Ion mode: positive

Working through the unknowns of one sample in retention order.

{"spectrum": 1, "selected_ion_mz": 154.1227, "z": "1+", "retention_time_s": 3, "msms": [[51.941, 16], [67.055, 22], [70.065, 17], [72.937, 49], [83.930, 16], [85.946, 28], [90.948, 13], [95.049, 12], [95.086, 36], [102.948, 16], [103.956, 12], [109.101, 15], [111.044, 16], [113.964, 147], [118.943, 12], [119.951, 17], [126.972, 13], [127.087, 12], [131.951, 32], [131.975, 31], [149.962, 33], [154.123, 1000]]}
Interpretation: Reads as inorganic or metal-containing ion.

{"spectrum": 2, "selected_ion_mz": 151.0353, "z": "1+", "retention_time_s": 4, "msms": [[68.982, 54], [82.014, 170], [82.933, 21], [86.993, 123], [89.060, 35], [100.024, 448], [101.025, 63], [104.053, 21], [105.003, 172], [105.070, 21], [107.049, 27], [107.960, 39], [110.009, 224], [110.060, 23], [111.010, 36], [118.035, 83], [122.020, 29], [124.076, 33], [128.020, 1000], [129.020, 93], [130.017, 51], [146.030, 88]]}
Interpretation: Probably not a sample metabolite as such: magnesium adduct ion, MgC5H7N2O2+.

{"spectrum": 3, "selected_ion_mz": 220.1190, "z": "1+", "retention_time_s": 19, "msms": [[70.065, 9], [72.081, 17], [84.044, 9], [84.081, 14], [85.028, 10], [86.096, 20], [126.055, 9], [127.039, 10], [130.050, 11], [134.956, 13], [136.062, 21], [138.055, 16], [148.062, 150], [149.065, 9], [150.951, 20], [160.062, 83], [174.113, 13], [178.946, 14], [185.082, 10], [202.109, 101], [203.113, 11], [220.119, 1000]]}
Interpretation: Losses from the precursor: H2O to 202.109. [M+H]+ of C10H13N5O; probably Zeatin, CC(=CCNc1nc[nH]c2ncnc1-2)CO or a near isomer.
Candidates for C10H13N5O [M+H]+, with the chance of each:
- Zeatin, CC(=CCNc1nc[nH]c2ncnc1-2)CO (0.48)
- 1-(7H-purin-6-yl)piperidin-4-ol, OC1CCN(c2ncnc3nc[nH]c23)CC1 (0.06)
- something else (0.46)

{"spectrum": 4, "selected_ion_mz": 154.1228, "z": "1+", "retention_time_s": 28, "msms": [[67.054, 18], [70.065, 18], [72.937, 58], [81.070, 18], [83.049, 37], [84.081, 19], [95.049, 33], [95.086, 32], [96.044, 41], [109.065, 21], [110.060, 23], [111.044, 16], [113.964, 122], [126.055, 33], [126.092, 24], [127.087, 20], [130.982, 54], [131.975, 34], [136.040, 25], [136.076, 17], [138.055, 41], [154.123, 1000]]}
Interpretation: Losses from the precursor: C2H4 to 126.092, C2H7N to 109.065, C3H9N to 95.049. Ion formula probably C9H16NO+.

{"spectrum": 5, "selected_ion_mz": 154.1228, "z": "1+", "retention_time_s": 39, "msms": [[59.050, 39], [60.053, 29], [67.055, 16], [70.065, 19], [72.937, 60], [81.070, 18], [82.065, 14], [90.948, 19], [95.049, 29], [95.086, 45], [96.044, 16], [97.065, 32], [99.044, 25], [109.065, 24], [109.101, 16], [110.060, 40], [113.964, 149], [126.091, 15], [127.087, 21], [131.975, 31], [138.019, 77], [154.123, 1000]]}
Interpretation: Losses from the precursor: C2H4 to 126.091, CH3NO to 109.101, C2H7N to 109.065, C3H9N to 95.049. Main product ions: 110.060 C6H8NO+, 109.065 C7H9O+, 97.065 C6H9O+, 95.086 C7H11+, 95.049 C6H7O+, 59.050 C3H7O+. Ion formula probably C9H16NO+.

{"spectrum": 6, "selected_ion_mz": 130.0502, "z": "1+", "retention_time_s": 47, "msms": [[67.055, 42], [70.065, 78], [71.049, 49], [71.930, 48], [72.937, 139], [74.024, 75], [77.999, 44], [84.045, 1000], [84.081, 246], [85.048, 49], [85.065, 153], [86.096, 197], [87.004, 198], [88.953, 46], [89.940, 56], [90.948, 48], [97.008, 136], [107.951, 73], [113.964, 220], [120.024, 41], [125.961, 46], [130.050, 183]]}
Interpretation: Losses from the precursor: CH2O2 to 84.045. Likely formula C5H7NO3 ([M+H]+, ion C5H8NO3+).

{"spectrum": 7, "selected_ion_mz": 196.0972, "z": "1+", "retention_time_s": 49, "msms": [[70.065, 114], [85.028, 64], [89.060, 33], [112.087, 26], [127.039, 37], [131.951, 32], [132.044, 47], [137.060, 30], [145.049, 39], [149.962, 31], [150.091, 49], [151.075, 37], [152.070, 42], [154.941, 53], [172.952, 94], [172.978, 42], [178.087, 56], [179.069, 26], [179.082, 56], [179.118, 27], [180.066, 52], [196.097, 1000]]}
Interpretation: Losses from the precursor: H2O to 178.087, CH3NO to 151.075, CH2O2 to 150.091. Low-mass fragments fit 150.091 C9H12NO+, 85.028 C4H5O2+, 70.065 C4H8N+. Often a marker: 70.065 (proline immonium); isomers are possible. No confident formula. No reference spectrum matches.

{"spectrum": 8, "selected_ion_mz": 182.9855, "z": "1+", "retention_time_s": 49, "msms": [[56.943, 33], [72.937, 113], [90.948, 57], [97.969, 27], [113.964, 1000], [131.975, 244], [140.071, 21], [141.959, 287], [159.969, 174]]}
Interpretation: Reads as inorganic or metal-containing ion.
